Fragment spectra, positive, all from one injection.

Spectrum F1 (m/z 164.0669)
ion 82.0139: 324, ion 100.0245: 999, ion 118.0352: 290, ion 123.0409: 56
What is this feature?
Reads as magnesium adduct ion (MgC6H10N3O+). Estimated probability 0.56. Observed at 16.1 min.

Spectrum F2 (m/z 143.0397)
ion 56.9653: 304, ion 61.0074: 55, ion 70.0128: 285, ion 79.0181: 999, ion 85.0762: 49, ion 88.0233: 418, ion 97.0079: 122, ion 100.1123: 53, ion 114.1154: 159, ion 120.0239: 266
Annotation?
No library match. No confident formula. Observed at 13.2 min.

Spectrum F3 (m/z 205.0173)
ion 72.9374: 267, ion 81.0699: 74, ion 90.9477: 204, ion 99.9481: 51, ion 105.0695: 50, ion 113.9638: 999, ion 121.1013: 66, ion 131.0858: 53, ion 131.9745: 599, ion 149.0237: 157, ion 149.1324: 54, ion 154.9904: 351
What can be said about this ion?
Reads as inorganic or metal-containing ion. Estimated probability 0.80. Observed at 19.2 min.

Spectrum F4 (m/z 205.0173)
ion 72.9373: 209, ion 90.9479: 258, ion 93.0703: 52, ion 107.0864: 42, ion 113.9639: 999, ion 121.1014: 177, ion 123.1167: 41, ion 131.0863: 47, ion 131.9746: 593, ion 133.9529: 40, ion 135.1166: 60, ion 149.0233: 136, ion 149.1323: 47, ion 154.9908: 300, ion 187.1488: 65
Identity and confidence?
Reads as inorganic or metal-containing ion. Estimated probability 0.80. Observed at 19.0 min.

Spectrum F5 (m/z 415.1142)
ion 113.0397: 58, ion 123.0242: 655 [C7H4FO+], ion 123.0352: 192, ion 415.1147: 999 [precursor]
Best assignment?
Likely formula C26H16F2O3 ([M+H]+, ion C26H17F2O3+). Class: Benzene and substituted derivatives. Estimated probability 0.82. Observed at 18.8 min.
Candidates for C26H16F2O3 [M+H]+, with the chance of each: 0.49 O=C(c1ccc(F)cc1)c1ccc(Oc2ccc(C(=O)c3ccc(F)cc3)cc2)cc1 | 0.05 O=C(c1ccc(Oc2ccc(C(=O)c3cccc(F)c3)cc2)cc1)c1cccc(F)c1 | 0.46 not listed

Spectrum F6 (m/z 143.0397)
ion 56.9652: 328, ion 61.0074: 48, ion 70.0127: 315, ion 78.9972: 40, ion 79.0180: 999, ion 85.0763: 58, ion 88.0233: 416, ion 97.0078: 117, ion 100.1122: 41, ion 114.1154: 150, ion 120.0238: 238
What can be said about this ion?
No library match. No confident formula. Observed at 13.8 min.

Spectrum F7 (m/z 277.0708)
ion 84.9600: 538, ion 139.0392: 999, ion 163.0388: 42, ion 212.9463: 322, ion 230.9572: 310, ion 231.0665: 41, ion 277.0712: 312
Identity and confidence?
Best ion formula, uncertain: C14H13O6+. This spectrum alone may not be enough to confirm it. Observed at 13.2 min.

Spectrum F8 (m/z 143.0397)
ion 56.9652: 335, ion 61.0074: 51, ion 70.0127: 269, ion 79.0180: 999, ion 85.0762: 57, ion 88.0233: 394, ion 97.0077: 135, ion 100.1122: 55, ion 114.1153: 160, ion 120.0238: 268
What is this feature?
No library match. No confident formula. Observed at 13.0 min.

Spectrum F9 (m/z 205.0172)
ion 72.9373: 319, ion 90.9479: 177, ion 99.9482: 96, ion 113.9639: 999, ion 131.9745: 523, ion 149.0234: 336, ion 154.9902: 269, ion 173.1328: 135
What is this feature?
Reads as iron adduct ion (FeC7H9N4+). Estimated probability 0.57. Observed at 18.6 min.

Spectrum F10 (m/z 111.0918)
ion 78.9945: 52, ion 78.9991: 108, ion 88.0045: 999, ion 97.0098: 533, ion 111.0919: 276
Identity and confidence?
Ion formula C6H11N2+; adduct and structure open. This scan alone may not settle the call. Much of the strong signal is not assigned to this ion. Observed at 18.9 min.

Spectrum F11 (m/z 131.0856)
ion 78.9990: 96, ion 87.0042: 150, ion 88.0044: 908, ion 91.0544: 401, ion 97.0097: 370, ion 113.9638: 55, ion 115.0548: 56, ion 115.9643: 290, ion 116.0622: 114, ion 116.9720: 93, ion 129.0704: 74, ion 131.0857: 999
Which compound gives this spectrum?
Best ion formula, uncertain: C10H11+. Much of the strong signal is not assigned to this ion. Observed at 18.4 min.

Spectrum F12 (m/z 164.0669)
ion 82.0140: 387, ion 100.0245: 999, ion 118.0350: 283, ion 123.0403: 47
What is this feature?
Reads as magnesium adduct ion (MgC6H10N3O+). Estimated probability 0.56. Observed at 16.2 min.

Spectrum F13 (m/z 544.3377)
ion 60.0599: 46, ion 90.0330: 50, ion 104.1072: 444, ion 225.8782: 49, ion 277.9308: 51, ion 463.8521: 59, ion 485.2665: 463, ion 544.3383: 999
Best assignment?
Ion formula C26H52NNaO7P+; adduct and structure open. Observed at 18.4 min.

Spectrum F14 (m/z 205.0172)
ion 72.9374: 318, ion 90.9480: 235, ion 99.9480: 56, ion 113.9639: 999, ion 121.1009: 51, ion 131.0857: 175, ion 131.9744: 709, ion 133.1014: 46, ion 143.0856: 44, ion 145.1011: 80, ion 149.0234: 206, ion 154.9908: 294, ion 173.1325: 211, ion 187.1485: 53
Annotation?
Reads as inorganic or metal-containing ion. Estimated probability 0.80. Observed at 18.8 min.

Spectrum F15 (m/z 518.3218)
ion 57.0703: 48 [C4H9+], ion 62.9987: 18, ion 86.0965: 141 [C5H12N+], ion 146.9821: 47 [C2H5NaO4P+], ion 200.9538: 21, ion 369.1987: 22, ion 459.2486: 433 [C21H41NaO7P+ loss of C3H9N], ion 518.3224: 999 [precursor]
Which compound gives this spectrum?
Ion formula C24H50NNaO7P+; adduct and structure open. Class: Glycerophospholipids. Estimated probability 1.00. Observed at 18.1 min.

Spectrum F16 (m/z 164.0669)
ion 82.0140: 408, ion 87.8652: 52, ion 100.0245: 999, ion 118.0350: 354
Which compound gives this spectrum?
Reads as magnesium adduct ion (MgC6H10N3O+). This scan alone may not settle the call. Estimated probability 0.81. Observed at 16.4 min.

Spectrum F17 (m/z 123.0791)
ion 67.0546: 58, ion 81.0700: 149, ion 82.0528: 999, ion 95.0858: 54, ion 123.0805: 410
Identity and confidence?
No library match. No confident formula. By mass alone: 95.0858 C7H11+, 81.0700 C6H9+, 67.0546 C5H7+. Observed at 18.9 min.

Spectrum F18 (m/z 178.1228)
ion 58.0656: 160 [C3H8N+ loss of C8H8O], ion 76.0801: 35, ion 88.0213: 70, ion 91.0543: 654 [C7H7+ loss of C4H9NO], ion 119.0493: 485 [C8H7O+ loss of C3H9N], ion 173.9916: 42, ion 178.1229: 999 [precursor]
Identity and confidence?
Tentatively trimethyl(phenacyl)azanium, C[N+](C)(C)CC(=O)c1ccccc1 (C11H16NO, [M]+). Estimated probability 0.51. Observed at 18.0 min.
Candidates for C11H16NO [M]+, with the chance of each: 0.51 trimethyl(phenacyl)azanium, C[N+](C)(C)CC(=O)c1ccccc1 | 0.49 not listed

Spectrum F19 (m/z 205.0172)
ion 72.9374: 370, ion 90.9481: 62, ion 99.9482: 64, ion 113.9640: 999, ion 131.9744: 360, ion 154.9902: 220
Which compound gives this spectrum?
Reads as inorganic or metal-containing ion. Estimated probability 0.80. Observed at 18.5 min.

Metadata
Species: Camellia sinensis
MS platform: Thermo Q-Exactive Focus
Treatment: Liubao tea
Time: 6 years storage
Factory: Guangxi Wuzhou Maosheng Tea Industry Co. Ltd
Material: dark tea leaves
Dataset: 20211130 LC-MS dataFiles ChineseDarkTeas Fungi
Keywords: Chinese dark teas, fungi
